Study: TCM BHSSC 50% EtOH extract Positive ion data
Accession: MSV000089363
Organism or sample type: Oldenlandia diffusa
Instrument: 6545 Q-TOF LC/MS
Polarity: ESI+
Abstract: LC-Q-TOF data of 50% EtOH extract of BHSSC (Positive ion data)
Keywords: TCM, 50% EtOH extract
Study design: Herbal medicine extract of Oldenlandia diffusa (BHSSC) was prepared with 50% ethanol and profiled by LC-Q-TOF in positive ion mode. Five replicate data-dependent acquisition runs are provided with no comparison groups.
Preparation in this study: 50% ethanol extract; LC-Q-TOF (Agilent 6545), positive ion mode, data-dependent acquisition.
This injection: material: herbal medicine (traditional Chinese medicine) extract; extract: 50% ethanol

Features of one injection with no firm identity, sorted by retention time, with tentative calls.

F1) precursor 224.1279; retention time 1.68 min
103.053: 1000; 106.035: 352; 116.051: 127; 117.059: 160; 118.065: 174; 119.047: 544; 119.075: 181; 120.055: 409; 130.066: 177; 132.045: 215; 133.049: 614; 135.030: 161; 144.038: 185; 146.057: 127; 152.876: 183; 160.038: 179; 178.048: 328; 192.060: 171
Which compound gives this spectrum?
Ion formula probably C12H18NO3+.

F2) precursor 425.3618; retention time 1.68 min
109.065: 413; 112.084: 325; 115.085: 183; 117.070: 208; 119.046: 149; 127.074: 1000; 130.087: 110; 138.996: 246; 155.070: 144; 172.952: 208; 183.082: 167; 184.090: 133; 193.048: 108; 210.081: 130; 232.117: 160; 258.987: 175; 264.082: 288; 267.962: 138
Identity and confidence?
Peaks explained: 127.074 C7H11O2+, 117.070 C9H9+, 109.065 C7H9O+. Tentatively DINCH, CC(C)CCCCCCOC(=O)C1CCCCC1C(=O)OCCCCCCC(C)C (C26H48O4, [M+H]+). Much of the strong signal is not assigned to this ion.

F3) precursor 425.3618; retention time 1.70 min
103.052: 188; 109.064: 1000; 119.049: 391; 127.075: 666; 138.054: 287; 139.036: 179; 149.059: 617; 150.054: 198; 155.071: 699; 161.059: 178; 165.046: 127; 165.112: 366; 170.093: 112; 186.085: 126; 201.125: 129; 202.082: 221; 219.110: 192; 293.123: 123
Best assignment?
Tentatively DINCH, CC(C)CCCCCCOC(=O)C1CCCCC1C(=O)OCCCCCCC(C)C (C26H48O4, [M+H]+). (p = 0.56).
Possible structures for C26H48O4 [M+H]+ (probability): DINCH, CC(C)CCCCCCOC(=O)C1CCCCC1C(=O)OCCCCCCC(C)C, p=56%; other, p=44%

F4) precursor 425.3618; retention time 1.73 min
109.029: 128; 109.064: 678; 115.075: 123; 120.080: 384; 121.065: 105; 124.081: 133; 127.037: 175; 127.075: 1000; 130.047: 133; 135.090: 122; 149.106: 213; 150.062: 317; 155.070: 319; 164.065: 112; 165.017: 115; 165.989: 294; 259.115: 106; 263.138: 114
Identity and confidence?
Small ions: 121.065 C8H9O+, 109.029 C6H5O2+.

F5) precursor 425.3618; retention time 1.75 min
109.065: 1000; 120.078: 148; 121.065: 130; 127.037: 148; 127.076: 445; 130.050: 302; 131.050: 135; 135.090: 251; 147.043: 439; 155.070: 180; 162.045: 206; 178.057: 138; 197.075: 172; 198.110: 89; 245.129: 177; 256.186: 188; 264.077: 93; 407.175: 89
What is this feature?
Peaks explained: 127.076 C7H11O2+, 109.065 C7H9O+. Tentatively DINCH, CC(C)CCCCCCOC(=O)C1CCCCC1C(=O)OCCCCCCC(C)C (C26H48O4, [M+H]+).

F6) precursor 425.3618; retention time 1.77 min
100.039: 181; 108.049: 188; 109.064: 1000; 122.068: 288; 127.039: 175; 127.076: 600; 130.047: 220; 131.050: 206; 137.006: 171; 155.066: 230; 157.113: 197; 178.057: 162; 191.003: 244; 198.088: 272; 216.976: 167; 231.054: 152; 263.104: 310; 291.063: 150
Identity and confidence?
Tentatively DINCH, CC(C)CCCCCCOC(=O)C1CCCCC1C(=O)OCCCCCCC(C)C (C26H48O4, [M+H]+). Much of the strong signal is not assigned to this ion.

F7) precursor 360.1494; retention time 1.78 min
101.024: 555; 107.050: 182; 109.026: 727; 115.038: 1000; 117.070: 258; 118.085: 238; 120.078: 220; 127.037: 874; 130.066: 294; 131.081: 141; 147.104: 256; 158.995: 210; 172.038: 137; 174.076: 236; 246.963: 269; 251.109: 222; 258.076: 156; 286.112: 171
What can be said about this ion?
Ion formula probably C12H26NO11+. (p = 0.66)

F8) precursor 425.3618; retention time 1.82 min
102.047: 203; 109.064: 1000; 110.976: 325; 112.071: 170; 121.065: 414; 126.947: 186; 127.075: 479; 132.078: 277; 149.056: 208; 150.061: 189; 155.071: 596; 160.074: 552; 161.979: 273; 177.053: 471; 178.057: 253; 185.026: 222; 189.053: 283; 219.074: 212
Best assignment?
Tentatively DINCH, CC(C)CCCCCCOC(=O)C1CCCCC1C(=O)OCCCCCCC(C)C (C26H48O4, [M+H]+).

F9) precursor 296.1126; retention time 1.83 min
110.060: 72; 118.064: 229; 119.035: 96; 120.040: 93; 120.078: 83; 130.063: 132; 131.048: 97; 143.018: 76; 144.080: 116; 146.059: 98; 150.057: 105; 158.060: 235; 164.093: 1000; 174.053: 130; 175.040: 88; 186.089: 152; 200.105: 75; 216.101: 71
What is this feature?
Ion formula probably C14H18NO6+. This scan alone may not settle the call.

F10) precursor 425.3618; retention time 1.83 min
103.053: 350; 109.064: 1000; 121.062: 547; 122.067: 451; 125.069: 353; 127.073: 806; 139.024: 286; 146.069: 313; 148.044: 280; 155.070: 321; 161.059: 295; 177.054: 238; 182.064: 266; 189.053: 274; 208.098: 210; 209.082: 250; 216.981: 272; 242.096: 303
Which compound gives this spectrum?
Ion formula probably C26H49O4+. This scan alone may not settle the call. Much of the strong signal is not assigned to this ion.

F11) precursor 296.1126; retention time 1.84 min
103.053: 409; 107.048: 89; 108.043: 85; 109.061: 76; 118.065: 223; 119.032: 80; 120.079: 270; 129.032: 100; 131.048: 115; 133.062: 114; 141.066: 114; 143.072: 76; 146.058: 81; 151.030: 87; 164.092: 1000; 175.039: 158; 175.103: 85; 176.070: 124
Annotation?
Mass differences fit C6H8O6 to 120.079. Ion formula probably C14H18NO6+. (p = 0.57)

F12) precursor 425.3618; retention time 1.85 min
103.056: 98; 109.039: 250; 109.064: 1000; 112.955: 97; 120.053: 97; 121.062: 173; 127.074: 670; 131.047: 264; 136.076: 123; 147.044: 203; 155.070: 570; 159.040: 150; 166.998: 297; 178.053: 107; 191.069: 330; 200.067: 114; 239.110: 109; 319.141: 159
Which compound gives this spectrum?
Tentatively DINCH, CC(C)CCCCCCOC(=O)C1CCCCC1C(=O)OCCCCCCC(C)C (C26H48O4, [M+H]+). (p = 0.62).
Possible structures for C26H48O4 [M+H]+ (probability): DINCH, CC(C)CCCCCCOC(=O)C1CCCCC1C(=O)OCCCCCCC(C)C, p=62%; other, p=38%

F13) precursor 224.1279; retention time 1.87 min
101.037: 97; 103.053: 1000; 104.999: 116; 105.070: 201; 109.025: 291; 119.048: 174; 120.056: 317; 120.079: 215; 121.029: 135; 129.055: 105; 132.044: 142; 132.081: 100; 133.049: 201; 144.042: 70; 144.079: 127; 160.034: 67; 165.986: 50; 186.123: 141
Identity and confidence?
Ion formula probably C12H18NO3+. (p = 0.68)

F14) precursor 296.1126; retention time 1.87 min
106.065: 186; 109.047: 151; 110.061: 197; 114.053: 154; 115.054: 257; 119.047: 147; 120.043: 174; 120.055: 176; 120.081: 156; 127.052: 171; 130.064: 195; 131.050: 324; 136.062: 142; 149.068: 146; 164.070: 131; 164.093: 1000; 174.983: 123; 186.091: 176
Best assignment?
Mass differences fit C5H8O4 to 164.070, C6H8O6 to 120.081. Ion formula probably C14H18NO6+. This scan alone may not settle the call. (p = 0.80).
Possible structures for C14H17NO6 [M+H]+ (probability): OCC1OC2(CC(c3ccccc3)=NO2)C(O)C(O)C1O, p=11%; other, p=89%

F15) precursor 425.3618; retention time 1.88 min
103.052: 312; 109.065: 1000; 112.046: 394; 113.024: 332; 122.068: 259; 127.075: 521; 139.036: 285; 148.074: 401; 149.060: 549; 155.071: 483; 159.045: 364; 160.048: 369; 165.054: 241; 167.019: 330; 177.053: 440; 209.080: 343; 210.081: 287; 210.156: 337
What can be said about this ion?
Assigned ions: 149.060 C9H9O2+, 109.065 C7H9O+. Ion formula probably C26H49O4+. Much of the strong signal is not assigned to this ion.

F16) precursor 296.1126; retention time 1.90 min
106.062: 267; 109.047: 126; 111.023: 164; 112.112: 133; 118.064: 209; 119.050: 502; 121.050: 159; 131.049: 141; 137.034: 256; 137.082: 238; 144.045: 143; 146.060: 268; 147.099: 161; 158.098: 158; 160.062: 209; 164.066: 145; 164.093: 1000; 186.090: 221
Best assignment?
Ion formula probably C14H18NO6+. This scan alone may not settle the call. (p = 0.80).
Possible structures for C14H17NO6 [M+H]+ (probability): OCC1OC2(CC(c3ccccc3)=NO2)C(O)C(O)C1O, p=11%; other, p=89%

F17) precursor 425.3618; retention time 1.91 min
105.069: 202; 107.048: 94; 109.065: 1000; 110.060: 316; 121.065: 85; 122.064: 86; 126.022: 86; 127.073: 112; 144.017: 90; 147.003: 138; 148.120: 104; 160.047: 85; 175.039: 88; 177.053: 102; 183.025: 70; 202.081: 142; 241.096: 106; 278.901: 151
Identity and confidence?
Tentatively DINCH, CC(C)CCCCCCOC(=O)C1CCCCC1C(=O)OCCCCCCC(C)C (C26H48O4, [M+H]+). (p = 0.56).
Possible structures for C26H48O4 [M+H]+ (probability): DINCH, CC(C)CCCCCCOC(=O)C1CCCCC1C(=O)OCCCCCCC(C)C, p=56%; other, p=44%

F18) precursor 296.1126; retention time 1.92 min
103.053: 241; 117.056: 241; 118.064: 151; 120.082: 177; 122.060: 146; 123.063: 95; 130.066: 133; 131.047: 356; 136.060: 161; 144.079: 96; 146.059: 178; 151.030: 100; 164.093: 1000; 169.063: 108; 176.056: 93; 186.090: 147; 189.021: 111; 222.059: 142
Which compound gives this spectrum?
Mass differences fit C6H8O6 to 120.082. Ion formula probably C14H18NO6+. This scan alone may not settle the call. (p = 0.80).
Possible structures for C14H17NO6 [M+H]+ (probability): OCC1OC2(CC(c3ccccc3)=NO2)C(O)C(O)C1O, p=11%; other, p=89%

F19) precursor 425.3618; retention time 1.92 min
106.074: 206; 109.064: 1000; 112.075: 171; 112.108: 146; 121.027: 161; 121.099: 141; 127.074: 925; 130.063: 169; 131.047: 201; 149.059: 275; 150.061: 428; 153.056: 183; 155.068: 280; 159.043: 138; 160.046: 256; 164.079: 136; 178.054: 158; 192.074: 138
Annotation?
Tentatively DINCH, CC(C)CCCCCCOC(=O)C1CCCCC1C(=O)OCCCCCCC(C)C (C26H48O4, [M+H]+). (p = 0.56).
Possible structures for C26H48O4 [M+H]+ (probability): DINCH, CC(C)CCCCCCOC(=O)C1CCCCC1C(=O)OCCCCCCC(C)C, p=56%; other, p=44%

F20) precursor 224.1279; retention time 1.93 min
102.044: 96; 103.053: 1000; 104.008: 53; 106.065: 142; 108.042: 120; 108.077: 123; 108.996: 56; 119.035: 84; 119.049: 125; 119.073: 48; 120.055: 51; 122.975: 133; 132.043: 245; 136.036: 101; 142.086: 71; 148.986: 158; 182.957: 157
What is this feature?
Ion formula probably C12H18NO3+. (p = 0.55)

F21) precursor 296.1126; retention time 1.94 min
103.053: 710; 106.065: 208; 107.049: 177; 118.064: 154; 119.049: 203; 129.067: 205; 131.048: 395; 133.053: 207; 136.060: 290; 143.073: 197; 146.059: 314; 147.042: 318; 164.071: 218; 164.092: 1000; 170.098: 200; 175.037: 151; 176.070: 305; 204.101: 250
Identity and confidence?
Mass differences fit C5H8O4 to 164.071. Ion formula probably C14H18NO6+. (p = 0.81).
Possible structures for C14H17NO6 [M+H]+ (probability): OCC1OC2(CC(c3ccccc3)=NO2)C(O)C(O)C1O, p=15%; other, p=85%

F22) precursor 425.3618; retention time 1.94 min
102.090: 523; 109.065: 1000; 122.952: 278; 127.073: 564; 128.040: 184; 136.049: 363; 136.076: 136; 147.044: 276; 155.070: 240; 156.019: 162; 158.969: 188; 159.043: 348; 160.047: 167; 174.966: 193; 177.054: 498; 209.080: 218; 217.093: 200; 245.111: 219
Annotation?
Tentatively DINCH, CC(C)CCCCCCOC(=O)C1CCCCC1C(=O)OCCCCCCC(C)C (C26H48O4, [M+H]+). Much of the strong signal is not assigned to this ion.

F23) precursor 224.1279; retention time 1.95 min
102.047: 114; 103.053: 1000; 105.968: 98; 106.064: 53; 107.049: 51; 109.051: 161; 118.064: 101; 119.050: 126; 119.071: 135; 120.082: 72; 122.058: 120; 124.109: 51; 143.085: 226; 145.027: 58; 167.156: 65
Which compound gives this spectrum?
Fragment formulas: 143.085 C11H11+, 118.064 C8H8N+, 106.064 C7H8N+, 103.053 C8H7+. Ion formula probably C12H18NO3+. (p = 0.68)

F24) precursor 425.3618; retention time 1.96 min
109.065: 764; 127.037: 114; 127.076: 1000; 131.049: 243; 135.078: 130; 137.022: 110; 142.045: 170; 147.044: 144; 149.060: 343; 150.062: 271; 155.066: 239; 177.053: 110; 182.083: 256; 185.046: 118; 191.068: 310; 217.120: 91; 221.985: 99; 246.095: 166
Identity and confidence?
Tentatively DINCH, CC(C)CCCCCCOC(=O)C1CCCCC1C(=O)OCCCCCCC(C)C (C26H48O4, [M+H]+). (p = 0.56).
Possible structures for C26H48O4 [M+H]+ (probability): DINCH, CC(C)CCCCCCOC(=O)C1CCCCC1C(=O)OCCCCCCC(C)C, p=56%; other, p=44%

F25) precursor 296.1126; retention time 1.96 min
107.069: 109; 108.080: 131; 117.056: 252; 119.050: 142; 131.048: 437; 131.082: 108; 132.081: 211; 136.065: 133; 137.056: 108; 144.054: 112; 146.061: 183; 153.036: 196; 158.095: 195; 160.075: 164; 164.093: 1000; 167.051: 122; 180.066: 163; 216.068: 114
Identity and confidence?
Ion formula probably C14H18NO6+. This scan alone may not settle the call. (p = 0.80).
Possible structures for C14H17NO6 [M+H]+ (probability): OCC1OC2(CC(c3ccccc3)=NO2)C(O)C(O)C1O, p=11%; other, p=89%
